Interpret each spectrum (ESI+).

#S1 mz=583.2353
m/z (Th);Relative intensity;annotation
128.0596;11;
135.0810;13;C9H11O+
137.0197;10;C5H6NaO3+
143.0840;40;
152.0759;9;
157.0984;13;
169.0883;9;
189.0219;9;
201.1262;26;C14H17O+
223.1005;12;
261.1028;19;
266.1127;9;
279.0207;11;
279.1208;13;
283.1274;17;
285.1148;9;
307.0403;10;C12H12NaO8+
317.1128;10;
337.0969;12;C9H21O13+
339.1668;11;
343.1573;28;C13H27O10+
358.9836;10;C10H8NaO13+
368.8789;9;
375.2112;15;C20H32NaO5+
403.1668;77;
404.1803;14;C20H29NaO7+•
416.1176;9;
463.1953;37;C24H31O9+ loss of C2H9NaO4
464.1922;9;
483.8279;10;
523.2150;100;
524.2231;18;
525.2014;14;
580.3624;12;
581.0652;9;
583.2356;79;C26H40NaO13+ precursor
Result: Ion formula probably C26H40NaO13+. A better scan would help confirm this. (p = 0.80). Retention 318 s.

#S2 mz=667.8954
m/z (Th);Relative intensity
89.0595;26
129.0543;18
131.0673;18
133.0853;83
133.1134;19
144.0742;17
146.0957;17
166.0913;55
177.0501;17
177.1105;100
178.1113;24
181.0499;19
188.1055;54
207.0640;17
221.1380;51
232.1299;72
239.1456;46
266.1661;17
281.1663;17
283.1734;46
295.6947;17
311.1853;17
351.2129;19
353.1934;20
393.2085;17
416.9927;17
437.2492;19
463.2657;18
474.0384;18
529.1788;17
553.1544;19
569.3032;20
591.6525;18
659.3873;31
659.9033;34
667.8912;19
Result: Small ions: 146.0957 C10H12N+, 129.0543 C6H9O3+, 89.0595 C4H9O2+. Often a marker: 89.0595 (polyethylene glycol unit); isomers are possible. Retention 256 s.

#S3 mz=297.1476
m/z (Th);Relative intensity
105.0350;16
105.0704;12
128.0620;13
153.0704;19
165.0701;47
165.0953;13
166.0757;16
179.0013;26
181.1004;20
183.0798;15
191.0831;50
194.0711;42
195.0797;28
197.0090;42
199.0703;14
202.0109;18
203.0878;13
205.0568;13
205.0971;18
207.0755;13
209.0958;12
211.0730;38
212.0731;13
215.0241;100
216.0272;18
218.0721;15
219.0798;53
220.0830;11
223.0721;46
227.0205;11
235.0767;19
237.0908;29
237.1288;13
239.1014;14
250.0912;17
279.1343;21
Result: Ion formula probably C19H21O3+. Some main peaks are unassigned, so the spectrum may be mixed. Retention 249 s.

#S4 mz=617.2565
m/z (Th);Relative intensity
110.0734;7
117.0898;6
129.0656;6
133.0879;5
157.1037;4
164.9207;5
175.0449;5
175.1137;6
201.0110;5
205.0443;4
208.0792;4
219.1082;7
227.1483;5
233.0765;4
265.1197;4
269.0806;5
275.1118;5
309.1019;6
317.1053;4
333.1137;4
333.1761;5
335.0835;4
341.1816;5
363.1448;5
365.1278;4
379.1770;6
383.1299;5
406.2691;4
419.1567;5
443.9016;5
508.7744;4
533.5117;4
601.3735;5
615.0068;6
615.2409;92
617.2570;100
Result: Ion formula probably C30H42NaO12+. A better scan would help confirm this. Retention 269 s.

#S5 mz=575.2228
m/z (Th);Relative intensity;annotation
95.0486;2;
169.0690;3;
203.0684;2;
225.0630;2;
232.1196;2;
236.1581;2;
261.1100;33;C13H18NaO4+
262.1099;6;
279.1973;2;
280.1132;4;
283.1636;2;
308.1679;2;
308.7651;2;
327.9718;2;
331.9090;3;
335.1812;6;C17H28NaO5+
337.1042;100;C18H18NaO5+
337.2020;3;
338.1070;25;
338.2321;2;
339.1094;5;
347.0097;2;
347.1592;2;
349.0516;2;
359.0558;4;
361.1310;2;
365.1373;18;C22H21O5+
365.1972;3;
366.1414;5;
371.2128;2;
372.1848;2;
422.0664;2;
482.0966;2;
500.1567;2;
563.0599;2;
572.3044;2;
Result: Ion formula probably C31H36NaO9+. (p = 0.60). Retention 286 s.

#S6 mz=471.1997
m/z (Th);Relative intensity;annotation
98.0634;1;
121.1054;1;
128.0596;1;
138.0613;1;
144.1062;1;
147.0779;1;
149.0659;2;
151.0766;1;
161.0605;2;
162.0498;1;
162.0653;2;
167.0710;1;
175.0721;1;
181.0473;6;C7H10NaO4+
185.1036;1;
203.0991;2;
209.0339;2;
213.0880;1;
230.0770;1;
233.0786;35;C11H14NaO4+
234.0831;6;
237.0901;2;
261.1080;100;C13H18NaO4+
262.1101;14;
262.1592;2;
263.1143;3;
267.1202;2;
268.0958;1;
273.0827;1;
279.0166;1;
301.0934;2;
305.1768;1;
309.1454;2;
323.0235;1;
328.0818;1;
448.8971;1;
Result: Likely formula C24H32O8 ([M+Na]+, ion C24H32NaO8+). (p = 0.79). Retention 286 s.

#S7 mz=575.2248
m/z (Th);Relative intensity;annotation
100.1129;3;
109.0653;3;
125.9615;3;
177.1188;3;
178.9934;3;
185.1177;3;
187.1433;3;
201.1239;2;
244.0866;3;
259.0919;25;
260.0609;3;
261.1111;52;C15H17O4+
262.1110;5;
269.2083;3;
277.1407;4;
287.9924;4;
307.1913;3;
334.0508;3;
335.1797;7;C26H23+
335.2487;3;
336.1422;3;
336.9474;3;
337.1041;100;C18H18NaO5+
338.1052;13;
339.1004;5;
365.1342;26;C20H22NaO5+
367.1698;4;
369.8300;3;
376.9503;3;
384.9530;3;
406.1690;3;
471.1818;3;
475.2042;3;
489.1441;3;
517.2251;4;
573.3359;3;
Result: Ion formula probably C31H36NaO9+. (p = 0.60). Retention 310 s.

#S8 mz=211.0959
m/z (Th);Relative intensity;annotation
77.0382;7;C6H5+ loss of C5H10O4
82.0201;5;
91.0527;3;
97.0640;3;
100.0842;3;
105.0340;100;C7H5O+ loss of C4H10O3
105.0843;5;
106.0388;16;
116.0614;2;
121.1008;4;C9H13+ loss of C2H2O4
131.0760;4;
138.1174;3;
147.0628;3;
154.9409;3;
173.0528;8;
177.0457;4;
179.0263;3;
191.0614;8;
192.0598;5;
199.0416;3;
203.0595;3;
209.0692;11;
Result: Likely formula C11H14O4 ([M+H]+, ion C11H15O4+). A better scan would help confirm this. (p = 0.78). Retention 257 s.
Chance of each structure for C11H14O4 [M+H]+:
2-(2-Hydroxyethoxy)ethyl benzoate, O=C(OCCOCCO)c1ccccc1 31%
dimethyl non-2-en-4-ynedioate, COC(=O)C=CC#CCCCC(=O)OC 4%
2,2-dimethoxyethyl benzoate, COC(COC(=O)c1ccccc1)OC 3%
not listed 62%

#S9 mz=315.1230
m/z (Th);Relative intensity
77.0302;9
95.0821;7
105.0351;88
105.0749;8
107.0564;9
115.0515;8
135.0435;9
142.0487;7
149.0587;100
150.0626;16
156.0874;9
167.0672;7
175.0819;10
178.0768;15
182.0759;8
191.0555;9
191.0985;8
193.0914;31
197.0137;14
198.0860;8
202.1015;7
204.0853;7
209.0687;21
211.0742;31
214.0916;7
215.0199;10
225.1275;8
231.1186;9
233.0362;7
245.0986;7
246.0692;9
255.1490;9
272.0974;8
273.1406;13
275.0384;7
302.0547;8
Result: [M+H]+ of C18H18O5; best candidate, uncertain: Diethylene glycol dibenzoate, O=C(OCCOCCOC(=O)c1ccccc1)c1ccccc1. Some main peaks are unassigned, so the spectrum may be mixed. Retention 258 s.

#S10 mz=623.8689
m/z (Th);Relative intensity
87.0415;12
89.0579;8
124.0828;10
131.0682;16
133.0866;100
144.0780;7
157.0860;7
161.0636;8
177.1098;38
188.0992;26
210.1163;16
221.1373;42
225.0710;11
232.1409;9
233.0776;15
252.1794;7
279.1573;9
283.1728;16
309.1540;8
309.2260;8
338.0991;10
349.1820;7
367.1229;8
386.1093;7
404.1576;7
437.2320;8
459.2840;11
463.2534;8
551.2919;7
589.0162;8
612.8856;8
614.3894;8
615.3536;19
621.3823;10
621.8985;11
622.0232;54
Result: Small ions: 157.0860 C8H13O3+. Retention 252 s.

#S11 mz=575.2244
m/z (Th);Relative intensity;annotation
109.1041;4;
133.0312;4;
140.0164;4;
143.0870;6;
159.1178;4;
173.1354;4;
201.1209;4;
227.1637;4;
233.0733;5;
261.1084;58;C13H18NaO4+
263.1176;5;
270.9198;3;
275.1563;4;
285.1032;6;
303.1562;4;
317.0665;6;
335.1765;7;
336.1857;4;
337.1037;100;C18H18NaO5+
337.1610;5;C16H26NaO6+
337.2054;5;
338.1073;21;
365.1372;28;C22H21O5+
366.1392;13;
367.1717;3;
372.2928;4;
373.0621;4;
380.0972;5;
395.1459;4;
397.1660;4;
409.1711;4;
424.9476;4;
428.0164;3;
511.0860;3;
558.0502;4;
573.2402;4;
Result: Likely formula C31H36O9 ([M+Na]+, ion C31H36NaO9+). A better scan would help confirm this. (p = 0.74). Retention 318 s.

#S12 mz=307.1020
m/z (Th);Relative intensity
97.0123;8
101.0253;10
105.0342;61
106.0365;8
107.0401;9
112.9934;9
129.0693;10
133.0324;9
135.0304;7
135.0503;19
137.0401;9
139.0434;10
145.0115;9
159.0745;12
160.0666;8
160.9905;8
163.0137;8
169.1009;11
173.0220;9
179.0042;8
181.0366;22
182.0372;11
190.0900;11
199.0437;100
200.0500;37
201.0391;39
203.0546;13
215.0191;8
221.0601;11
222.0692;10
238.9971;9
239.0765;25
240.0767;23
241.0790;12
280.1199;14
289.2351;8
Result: No annotation. Retention 290 s.

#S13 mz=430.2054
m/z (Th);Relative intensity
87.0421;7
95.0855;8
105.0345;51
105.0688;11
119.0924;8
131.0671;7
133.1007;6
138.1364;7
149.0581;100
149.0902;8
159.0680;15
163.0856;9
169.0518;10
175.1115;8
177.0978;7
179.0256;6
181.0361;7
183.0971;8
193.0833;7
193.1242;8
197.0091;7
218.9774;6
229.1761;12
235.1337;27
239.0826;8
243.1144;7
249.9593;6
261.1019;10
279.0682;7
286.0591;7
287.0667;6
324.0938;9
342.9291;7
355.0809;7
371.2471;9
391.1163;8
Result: Ion formula probably C20H32NO9+. This ion alone may not settle the call. Retention 305 s.

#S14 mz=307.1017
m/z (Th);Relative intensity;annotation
95.0158;7;
105.0331;10;C7H5O+
106.0371;5;
135.0765;7;
145.0137;8;
145.0986;6;
147.9822;6;
163.0240;7;C5H7O6+ loss of C7H12O3
164.9770;6;
173.0183;7;
179.0054;6;
181.0320;14;
181.0703;6;C6H13O6+ loss of C6H6O3
182.0300;7;
182.0742;6;
199.0437;100;C5H11O8+ loss of C7H8O
200.0503;10;
201.0442;39;
203.0614;6;
203.0840;8;
205.0100;6;
215.0247;10;
221.0638;18;C8H13O7+ loss of C4H6O2
222.0643;17;
231.0924;7;
237.0609;11;C8H13O8+ loss of C4H6O
239.0775;23;
242.0793;7;
248.9416;6;
253.0557;7;C8H13O9+ loss of C4H6
256.9680;6;
258.1646;6;
280.1105;8;
297.1131;7;
299.1067;6;
305.1650;6;
Result: Ion formula probably C12H19O9+. (p = 0.69). Retention 294 s.

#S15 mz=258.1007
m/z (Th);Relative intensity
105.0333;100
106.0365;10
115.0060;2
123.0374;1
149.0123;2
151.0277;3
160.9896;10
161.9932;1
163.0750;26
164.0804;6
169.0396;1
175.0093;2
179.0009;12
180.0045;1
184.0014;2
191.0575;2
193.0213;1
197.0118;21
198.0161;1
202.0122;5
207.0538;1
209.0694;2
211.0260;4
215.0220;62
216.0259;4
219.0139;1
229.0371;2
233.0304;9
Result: Likely calcium adduct ion: CaC10H20NO4+. (p = 0.52). Retention 291 s.

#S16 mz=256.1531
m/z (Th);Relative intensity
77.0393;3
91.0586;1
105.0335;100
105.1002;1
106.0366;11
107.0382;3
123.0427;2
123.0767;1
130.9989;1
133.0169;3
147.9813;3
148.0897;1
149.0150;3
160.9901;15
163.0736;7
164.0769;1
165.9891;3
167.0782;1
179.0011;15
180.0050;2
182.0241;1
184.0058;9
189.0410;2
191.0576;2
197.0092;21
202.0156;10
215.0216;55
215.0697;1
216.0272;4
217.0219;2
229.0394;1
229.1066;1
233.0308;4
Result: Likely formula C13H18O4 ([M+NH4]+, ion C13H22NO4+). Some main peaks are unassigned, so the spectrum may be mixed. Retention 295 s.

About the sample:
Sample origin: Homo sapiens
Mass spectrometer: maXis
Study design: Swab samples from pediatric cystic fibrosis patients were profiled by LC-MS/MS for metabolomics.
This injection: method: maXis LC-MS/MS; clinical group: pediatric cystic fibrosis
Title: Pediatric CF samples
Keywords: Cystic fibrosis, pediatric
Accession: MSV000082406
